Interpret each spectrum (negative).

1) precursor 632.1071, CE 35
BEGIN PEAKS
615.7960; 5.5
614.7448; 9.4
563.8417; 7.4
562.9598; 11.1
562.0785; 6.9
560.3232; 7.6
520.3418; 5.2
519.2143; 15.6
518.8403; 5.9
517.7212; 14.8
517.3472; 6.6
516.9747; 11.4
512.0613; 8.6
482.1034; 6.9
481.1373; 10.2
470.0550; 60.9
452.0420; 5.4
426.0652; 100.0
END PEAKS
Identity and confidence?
Ranked ion formulas (unconfirmed): C28H28NO12P2- (score 0.22, explains 54%). Losses from the precursor: C6H10O5 to 470.0550. Elutes at 49.9 min.

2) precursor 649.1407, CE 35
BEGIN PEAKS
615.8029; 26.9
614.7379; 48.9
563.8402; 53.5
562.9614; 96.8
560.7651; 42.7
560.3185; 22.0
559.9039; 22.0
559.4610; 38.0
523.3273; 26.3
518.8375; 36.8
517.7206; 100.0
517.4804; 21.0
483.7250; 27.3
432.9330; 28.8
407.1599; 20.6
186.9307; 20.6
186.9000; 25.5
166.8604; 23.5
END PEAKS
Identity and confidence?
Ion formula probably C29H29O17-. Some main peaks are unassigned, so the spectrum may be mixed. Elutes at 51.4 min.

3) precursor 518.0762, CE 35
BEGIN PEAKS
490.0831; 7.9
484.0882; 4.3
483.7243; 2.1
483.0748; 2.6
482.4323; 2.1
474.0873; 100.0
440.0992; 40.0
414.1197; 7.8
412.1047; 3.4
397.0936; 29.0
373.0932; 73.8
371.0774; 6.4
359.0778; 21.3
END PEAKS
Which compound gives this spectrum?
Ranked ion formulas (unconfirmed): C23H20NO11S- (score 0.87, explains 81%). The first would be C23H21NO11S as [M-H]-. Assuming C23H20NO11S-: assigned ions: 490.0831 C22H20NO10S-, 484.0882 C23H18NO11-, 474.0873 C22H20NO9S-, 440.0992 C22H18NO9-, 414.1197 C21H20NO8-, 397.0936 C21H17O8-, 373.0932 C19H17O8-, 371.0774 C19H15O8-, 359.0778 C18H15O8-. Losses from the precursor: CO2 to 474.0873. Elutes at 51.6 min.

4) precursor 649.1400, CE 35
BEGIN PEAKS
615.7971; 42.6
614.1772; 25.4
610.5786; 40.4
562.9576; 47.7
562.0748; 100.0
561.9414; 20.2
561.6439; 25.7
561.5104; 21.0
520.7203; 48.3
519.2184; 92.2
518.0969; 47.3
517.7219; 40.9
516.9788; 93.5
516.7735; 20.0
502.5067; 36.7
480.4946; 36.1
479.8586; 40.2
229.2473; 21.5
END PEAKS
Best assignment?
Ion formula probably C29H29O17-. Some main peaks are unassigned, so the spectrum may be mixed. Elutes at 50.4 min.

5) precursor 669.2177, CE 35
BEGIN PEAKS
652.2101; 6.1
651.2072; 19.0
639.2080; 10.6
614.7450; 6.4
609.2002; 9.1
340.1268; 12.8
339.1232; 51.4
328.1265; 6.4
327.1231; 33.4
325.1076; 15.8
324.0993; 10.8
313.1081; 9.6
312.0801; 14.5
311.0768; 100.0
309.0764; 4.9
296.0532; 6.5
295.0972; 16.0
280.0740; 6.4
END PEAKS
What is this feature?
Ion C34H37O14-, likely [M-H]- of C34H38O14; structure open. Elutes at 51.4 min.
Assigned peaks: 295.0972 C18H15O4- | 309.0764 C18H13O5- | 311.0768 C14H15O8- | 313.1081 C18H17O5- | 324.0993 C19H16O5-• | 325.1076 C19H17O5- | 327.1231 C19H19O5- | 339.1232 C20H19O5- | 609.2002 C32H33O12- (loss of C2H4O2) | 639.2080 C33H35O13- (loss of CH2O) | 651.2072 C34H35O13- (loss of H2O)

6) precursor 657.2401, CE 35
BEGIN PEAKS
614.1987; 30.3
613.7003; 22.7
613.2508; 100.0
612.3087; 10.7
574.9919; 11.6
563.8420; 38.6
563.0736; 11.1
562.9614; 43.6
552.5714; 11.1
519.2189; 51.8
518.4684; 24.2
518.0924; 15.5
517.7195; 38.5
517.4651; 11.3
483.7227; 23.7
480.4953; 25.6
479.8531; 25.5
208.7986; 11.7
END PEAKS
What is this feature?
Ion formula probably C30H41O16-. Some main peaks are unassigned, so the spectrum may be mixed. Elutes at 50.8 min.

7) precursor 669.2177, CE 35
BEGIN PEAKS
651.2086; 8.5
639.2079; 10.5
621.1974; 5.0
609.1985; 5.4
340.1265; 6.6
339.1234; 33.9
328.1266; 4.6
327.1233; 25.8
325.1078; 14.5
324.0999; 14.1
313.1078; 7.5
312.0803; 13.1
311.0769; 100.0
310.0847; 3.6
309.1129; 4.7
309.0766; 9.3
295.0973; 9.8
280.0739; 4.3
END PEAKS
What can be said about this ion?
Ion C34H37O14-, likely [M-H]- of C34H38O14; structure open. Elutes at 51.0 min.
Assigned peaks: 295.0973 C18H15O4- | 309.0766 C18H13O5- | 309.1129 C19H17O4- | 311.0769 C14H15O8- | 313.1078 C18H17O5- | 324.0999 C19H16O5-• | 325.1078 C19H17O5- | 327.1233 C19H19O5- | 339.1234 C20H19O5- | 609.1985 C32H33O12- (loss of C2H4O2) | 621.1974 C33H33O12- (loss of CH4O2) | 639.2079 C33H35O13- (loss of CH2O) | 651.2086 C34H35O13- (loss of H2O)

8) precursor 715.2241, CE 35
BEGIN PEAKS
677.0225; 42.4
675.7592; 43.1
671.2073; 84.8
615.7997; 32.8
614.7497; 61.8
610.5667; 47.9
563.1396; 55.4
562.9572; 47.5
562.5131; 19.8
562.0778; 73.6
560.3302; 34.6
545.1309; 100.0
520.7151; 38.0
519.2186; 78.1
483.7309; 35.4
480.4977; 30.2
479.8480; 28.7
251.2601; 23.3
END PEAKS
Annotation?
Ion formula probably C35H39O16-. This ion alone may not settle the call. Some main peaks are unassigned, so the spectrum may be mixed. Elutes at 51.0 min.

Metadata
Listed for the study as a whole: Petroselinum crispum, blank sample
Instrument: LTQ-FT (Thermo Fisher Scientific)
This injection: treatment: cultivation shelf grown; organism: Petroselinum crispum; tissue: root; cultivar: Paramount
Study: LC-MS analysis of parsley
